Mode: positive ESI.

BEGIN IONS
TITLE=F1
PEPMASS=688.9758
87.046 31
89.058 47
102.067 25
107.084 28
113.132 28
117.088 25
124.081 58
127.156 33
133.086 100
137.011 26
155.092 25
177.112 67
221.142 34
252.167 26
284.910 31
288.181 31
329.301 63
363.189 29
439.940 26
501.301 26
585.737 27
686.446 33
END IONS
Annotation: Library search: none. Formula: undetermined. Low-mass fragments fit 113.132 C8H17+, 89.058 C4H9O2+. Eluted at 7.2 min.

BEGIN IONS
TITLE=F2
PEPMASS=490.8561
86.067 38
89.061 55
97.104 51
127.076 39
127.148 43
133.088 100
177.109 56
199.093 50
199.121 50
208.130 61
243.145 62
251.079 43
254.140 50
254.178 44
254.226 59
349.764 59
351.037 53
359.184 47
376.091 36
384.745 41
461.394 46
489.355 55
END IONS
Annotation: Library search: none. Formula: undetermined. Low-mass fragments fit 127.148 C9H19+, 89.061 C4H9O2+. Eluted at 7.4 min.

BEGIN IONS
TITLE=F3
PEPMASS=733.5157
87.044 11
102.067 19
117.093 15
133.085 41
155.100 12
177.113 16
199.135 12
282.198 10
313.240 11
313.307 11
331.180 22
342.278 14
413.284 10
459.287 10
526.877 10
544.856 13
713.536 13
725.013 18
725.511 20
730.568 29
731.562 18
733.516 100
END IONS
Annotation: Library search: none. Formula: undetermined. Low-mass fragments fit 87.044 C4H7O2+. Eluted at 7.8 min.

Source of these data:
Organism or sample type: Homo sapiens
Mass spectrometer: maXis
Sample metadata: clinical group: healthy; time: week 9; treatment: personal products resumed; material: skin swab, Armpit; method: C18 positive ESI, maXis Q-TOF
Title: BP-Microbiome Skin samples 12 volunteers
